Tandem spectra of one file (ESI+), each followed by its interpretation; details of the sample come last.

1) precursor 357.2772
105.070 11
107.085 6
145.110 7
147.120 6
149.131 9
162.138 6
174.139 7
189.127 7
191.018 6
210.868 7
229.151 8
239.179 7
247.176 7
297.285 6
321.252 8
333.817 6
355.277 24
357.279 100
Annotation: Composition C24H37O2+; not identified further. This scan alone may not settle the call. Retention time: 8.8 min.

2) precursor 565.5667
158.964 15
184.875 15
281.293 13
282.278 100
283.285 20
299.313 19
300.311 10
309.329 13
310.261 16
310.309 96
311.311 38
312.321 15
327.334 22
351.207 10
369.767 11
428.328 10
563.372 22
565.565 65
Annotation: [M+H]+ of C36H72N2O2; a weak lead is N-[2-(hexadecanoylamino)ethyl]octadecanamide, CCCCCCCCCCCCCCCCCC(=O)NCCNC(=O)CCCCCCCCCCCCCCC or something close to it. This scan alone may not settle the call. Retention time: 8.8 min.
Possible structures for C36H72N2O2 [M+H]+ (probability): N-[2-(hexadecanoylamino)ethyl]octadecanamide, CCCCCCCCCCCCCCCCCC(=O)NCCNC(=O)CCCCCCCCCCCCCCC (0.69) | none of these (0.31)
Annotated peaks: 281.293 C18H37N2+ | 282.278 C18H36NO+ | 310.309 C20H40NO+ | 312.321 C20H42NO+ | 327.334 C20H43N2O+ | 565.565 C36H73N2O2+ (precursor)

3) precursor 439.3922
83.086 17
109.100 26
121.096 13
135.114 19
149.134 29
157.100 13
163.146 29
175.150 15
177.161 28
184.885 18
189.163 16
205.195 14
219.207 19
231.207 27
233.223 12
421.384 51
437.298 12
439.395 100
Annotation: Tentative composition C31H51O+. Retention time: 8.8 min.

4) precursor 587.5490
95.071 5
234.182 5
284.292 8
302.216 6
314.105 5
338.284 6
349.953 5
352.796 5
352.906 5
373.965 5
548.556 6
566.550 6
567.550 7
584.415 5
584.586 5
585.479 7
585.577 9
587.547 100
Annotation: Tentative composition C36H72N2NaO2+. Another ion of the same compound would help confirm this. Retention time: 8.8 min.

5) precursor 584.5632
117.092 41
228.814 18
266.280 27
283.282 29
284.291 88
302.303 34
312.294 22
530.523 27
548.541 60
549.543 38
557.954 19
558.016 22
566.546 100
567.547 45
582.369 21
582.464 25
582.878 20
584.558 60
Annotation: Tentative composition C36H74NO4+. Retention time: 8.8 min.

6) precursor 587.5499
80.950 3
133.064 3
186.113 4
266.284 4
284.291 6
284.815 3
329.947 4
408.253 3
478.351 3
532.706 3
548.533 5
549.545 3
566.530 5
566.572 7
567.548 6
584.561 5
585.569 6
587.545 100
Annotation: Tentative composition C36H72N2NaO2+. Another ion of the same compound would help confirm this. Retention time: 8.8 min.

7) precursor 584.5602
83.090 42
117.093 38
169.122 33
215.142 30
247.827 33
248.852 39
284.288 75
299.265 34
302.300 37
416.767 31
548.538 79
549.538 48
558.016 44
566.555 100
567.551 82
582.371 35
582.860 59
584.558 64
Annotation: Tentative composition C36H74NO4+. Retention time: 8.8 min.

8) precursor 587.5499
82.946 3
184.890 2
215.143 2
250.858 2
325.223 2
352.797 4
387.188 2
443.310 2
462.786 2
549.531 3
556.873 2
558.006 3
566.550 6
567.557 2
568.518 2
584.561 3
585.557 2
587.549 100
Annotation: Tentative composition C36H72N2NaO2+. Another ion of the same compound would help confirm this. Retention time: 8.8 min.

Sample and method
Sample origin: Homo sapiens
Acquired on: impact
Time: day 24
Method: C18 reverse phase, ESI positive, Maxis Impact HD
Material: feces
Clinical group: healthy
Extract: ethanol-water (9:1)
Study: Malawi Legume Study
